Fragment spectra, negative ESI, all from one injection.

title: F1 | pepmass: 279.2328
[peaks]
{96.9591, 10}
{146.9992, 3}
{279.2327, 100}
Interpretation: Ion formula probably C18H31O2-. This scan alone may not settle the call. RT = 702 s Energy setting: 40.

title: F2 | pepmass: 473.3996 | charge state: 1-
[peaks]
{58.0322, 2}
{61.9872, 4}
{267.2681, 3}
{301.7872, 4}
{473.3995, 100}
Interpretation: Ion formula probably C31H53O3-. This scan alone may not settle the call. RT = 703 s Energy setting: 40.

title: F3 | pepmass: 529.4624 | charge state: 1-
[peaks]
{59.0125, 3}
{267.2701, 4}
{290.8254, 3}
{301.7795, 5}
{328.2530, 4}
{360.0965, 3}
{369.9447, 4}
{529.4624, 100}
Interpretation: Ion formula probably C35H61O3-. This scan alone may not settle the call. RT = 700 s Energy setting: 40.

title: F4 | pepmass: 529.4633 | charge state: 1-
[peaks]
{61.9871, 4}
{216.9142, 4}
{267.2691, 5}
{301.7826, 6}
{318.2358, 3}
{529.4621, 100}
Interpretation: Ion formula probably C35H61O3-. RT = 705 s Energy setting: 40.

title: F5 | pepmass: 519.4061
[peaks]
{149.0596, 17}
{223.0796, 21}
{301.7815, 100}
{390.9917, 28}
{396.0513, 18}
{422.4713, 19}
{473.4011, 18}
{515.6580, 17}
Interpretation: Ion formula probably C32H55O5-. This scan alone may not settle the call. Some main peaks are unassigned, so the spectrum may be mixed. RT = 703 s Energy setting: 40.

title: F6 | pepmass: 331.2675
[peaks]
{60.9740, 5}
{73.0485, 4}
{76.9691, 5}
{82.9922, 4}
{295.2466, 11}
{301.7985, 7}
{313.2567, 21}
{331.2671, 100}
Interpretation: Ion formula probably C19H39O2S-. This scan alone may not settle the call. RT = 707 s Energy setting: 40.
Peak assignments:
295.2466 = C19H35S- (loss of 2 H2O)
313.2567 = C19H37OS- (loss of H2O)
331.2671 = C19H39O2S- precursor

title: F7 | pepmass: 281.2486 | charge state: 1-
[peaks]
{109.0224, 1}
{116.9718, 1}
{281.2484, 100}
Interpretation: Ion formula probably C18H33O2-. This scan alone may not settle the call. RT = 703 s Energy setting: 40.

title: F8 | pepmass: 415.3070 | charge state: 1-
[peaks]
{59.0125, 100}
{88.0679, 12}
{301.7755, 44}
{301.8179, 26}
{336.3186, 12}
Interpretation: Ion formula probably C23H43O6-. RT = 704 s Energy setting: 40.

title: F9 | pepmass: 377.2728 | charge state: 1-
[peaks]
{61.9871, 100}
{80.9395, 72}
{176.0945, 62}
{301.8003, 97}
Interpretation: Ion formula probably C20H41O4S-. This ion alone may not settle the call. Some main peaks are unassigned, so the spectrum may be mixed. RT = 702 s Energy setting: 40.

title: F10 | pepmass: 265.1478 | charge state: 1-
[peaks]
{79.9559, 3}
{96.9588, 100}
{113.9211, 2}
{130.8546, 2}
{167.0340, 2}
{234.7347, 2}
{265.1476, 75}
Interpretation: Ion formula probably C12H25O4S-. This scan alone may not settle the call. RT = 702 s Energy setting: 40.

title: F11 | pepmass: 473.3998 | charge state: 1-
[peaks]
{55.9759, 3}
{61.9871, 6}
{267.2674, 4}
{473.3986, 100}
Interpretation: Ion formula probably C31H53O3-. This scan alone may not settle the call. RT = 698 s Energy setting: 40.

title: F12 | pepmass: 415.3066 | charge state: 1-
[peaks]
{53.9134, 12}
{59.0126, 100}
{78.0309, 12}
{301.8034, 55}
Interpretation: Ion formula probably C23H43O6-. This scan alone may not settle the call. RT = 699 s Energy setting: 40.

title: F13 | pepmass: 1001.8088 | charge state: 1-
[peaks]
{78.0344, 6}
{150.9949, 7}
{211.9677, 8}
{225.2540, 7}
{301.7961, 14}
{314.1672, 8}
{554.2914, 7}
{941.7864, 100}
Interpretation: Precursor loses C2H4O2 to 941.7864. RT = 705 s Energy setting: 40.

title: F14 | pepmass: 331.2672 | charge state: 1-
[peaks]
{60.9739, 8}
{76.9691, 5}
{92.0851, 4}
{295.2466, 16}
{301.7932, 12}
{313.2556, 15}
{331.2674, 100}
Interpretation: Ion formula probably C19H39O2S-. This scan alone may not settle the call. RT = 703 s Energy setting: 40.
Peak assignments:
295.2466 = C19H35S- (loss of 2 H2O)
313.2556 = C19H37OS- (loss of H2O)
331.2674 = C19H39O2S- precursor

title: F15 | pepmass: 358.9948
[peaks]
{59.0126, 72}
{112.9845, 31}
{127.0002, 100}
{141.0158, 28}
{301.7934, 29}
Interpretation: Reads as salt cluster ion (C8H9O8F3Na3-). RT = 699 s Energy setting: 40.

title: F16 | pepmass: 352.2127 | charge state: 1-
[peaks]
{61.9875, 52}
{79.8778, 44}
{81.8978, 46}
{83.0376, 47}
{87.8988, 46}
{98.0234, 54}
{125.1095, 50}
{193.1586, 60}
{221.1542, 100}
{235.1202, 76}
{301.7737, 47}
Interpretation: Ion formula probably C19H30NO5-. This scan alone may not settle the call. RT = 699 s Energy setting: 40.
Peak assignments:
193.1586 = C13H21O-
221.1542 = C14H21O2-
235.1202 = C13H17NO3-•

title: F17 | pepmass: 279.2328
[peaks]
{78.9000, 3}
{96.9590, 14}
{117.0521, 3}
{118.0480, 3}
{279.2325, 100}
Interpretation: Ion formula probably C18H31O2-. This scan alone may not settle the call. RT = 698 s Energy setting: 40.

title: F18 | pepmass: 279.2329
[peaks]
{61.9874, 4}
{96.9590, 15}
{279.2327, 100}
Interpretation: Ion formula C18H31O2-; adduct and structure open. This scan alone may not settle the call. RT = 707 s Energy setting: 40.

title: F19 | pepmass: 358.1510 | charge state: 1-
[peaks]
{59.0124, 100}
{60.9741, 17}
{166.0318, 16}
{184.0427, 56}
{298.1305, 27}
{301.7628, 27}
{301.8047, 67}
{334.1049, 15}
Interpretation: Ion formula probably C16H24NO8-. Some main peaks are unassigned, so the spectrum may be mixed. RT = 701 s Energy setting: 40.

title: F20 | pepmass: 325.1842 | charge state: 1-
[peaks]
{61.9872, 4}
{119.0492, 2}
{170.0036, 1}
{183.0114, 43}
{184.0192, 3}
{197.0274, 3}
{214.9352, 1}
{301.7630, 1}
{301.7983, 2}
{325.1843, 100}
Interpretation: Tentatively 4-dodecan-6-ylbenzenesulfonic acid, CCCCCCC(CCCCC)c1ccc(S(=O)(=O)O)cc1 or a related isomer (C18H30O3S, [M-H]-). Class: Benzene and substituted derivatives. RT = 706 s Energy setting: 40.
Structure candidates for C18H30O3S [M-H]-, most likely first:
4-dodecan-3-ylbenzenesulfonic acid, CCCCCCCCCC(CC)c1ccc(S(=O)(=O)O)cc1, p=0.30
4-dodecan-2-ylbenzenesulfonic acid, CCCCCCCCCCC(C)c1ccc(S(=O)(=O)O)cc1, p=0.09
4-dodecan-6-ylbenzenesulfonic acid, CCCCCCC(CCCCC)c1ccc(S(=O)(=O)O)cc1, p=0.03
4-(4,6,8-trimethylnonan-3-yl)benzenesulfonic acid, CCC(c1ccc(S(=O)(=O)O)cc1)C(C)CC(C)CC(C)C, p=0.03
something else, p=0.55
Peak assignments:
183.0114 = C8H7O3S-
197.0274 = C9H9O3S-
325.1843 = C18H29O3S- precursor

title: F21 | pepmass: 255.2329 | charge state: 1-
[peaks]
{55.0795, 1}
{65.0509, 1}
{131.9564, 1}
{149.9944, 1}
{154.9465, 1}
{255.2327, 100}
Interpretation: Ion formula probably C16H31O2-. This scan alone may not settle the call. RT = 706 s Energy setting: 40.

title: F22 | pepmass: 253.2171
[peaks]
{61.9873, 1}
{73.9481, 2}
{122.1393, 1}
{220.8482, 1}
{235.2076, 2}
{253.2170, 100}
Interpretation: Ion formula probably C16H29O2-. This scan alone may not settle the call. RT = 703 s Energy setting: 40.

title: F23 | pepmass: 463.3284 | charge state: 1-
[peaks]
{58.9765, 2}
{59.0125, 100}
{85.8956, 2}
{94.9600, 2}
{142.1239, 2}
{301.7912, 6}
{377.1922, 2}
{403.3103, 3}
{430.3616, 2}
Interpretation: Ion formula probably C24H47O8-. This scan alone may not settle the call. RT = 706 s Energy setting: 40.

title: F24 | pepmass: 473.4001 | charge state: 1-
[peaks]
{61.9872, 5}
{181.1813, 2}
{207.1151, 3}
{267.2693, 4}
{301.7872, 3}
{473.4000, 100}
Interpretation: Ion formula probably C31H53O3-. This scan alone may not settle the call. RT = 707 s Energy setting: 40.

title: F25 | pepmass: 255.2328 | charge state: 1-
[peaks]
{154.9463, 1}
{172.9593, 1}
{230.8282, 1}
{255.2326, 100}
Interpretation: Ion formula probably C16H31O2-. This scan alone may not settle the call. RT = 702 s Energy setting: 40.

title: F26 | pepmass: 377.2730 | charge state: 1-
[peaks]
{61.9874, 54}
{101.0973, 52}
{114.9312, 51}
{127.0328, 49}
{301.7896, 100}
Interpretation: Ion formula probably C20H41O4S-. This ion alone may not settle the call. Some main peaks are unassigned, so the spectrum may be mixed. RT = 707 s Energy setting: 40.

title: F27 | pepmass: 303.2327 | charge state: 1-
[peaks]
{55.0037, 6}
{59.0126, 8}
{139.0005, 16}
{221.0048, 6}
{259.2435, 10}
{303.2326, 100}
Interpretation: Ion formula C20H31O2-; adduct and structure open. This scan alone may not settle the call. RT = 701 s Energy setting: 40.

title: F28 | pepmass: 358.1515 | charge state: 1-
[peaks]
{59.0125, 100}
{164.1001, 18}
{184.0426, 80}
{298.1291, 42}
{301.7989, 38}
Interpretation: Ion formula probably C16H24NO8-. RT = 705 s Energy setting: 40.

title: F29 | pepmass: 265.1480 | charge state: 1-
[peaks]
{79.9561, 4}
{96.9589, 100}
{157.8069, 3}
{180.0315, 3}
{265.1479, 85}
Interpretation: Ion formula probably C12H25O4S-. RT = 706 s Energy setting: 40.

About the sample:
Organism or sample type: Homo sapiens; Rickettsia parkeri
MS platform: Thermo Q Exactive HF hybrid Orbitrap
Sample metadata: material: A549 cells; time: 4 days; treatment: Rickettsia parkeri infection; strain: A549
Study: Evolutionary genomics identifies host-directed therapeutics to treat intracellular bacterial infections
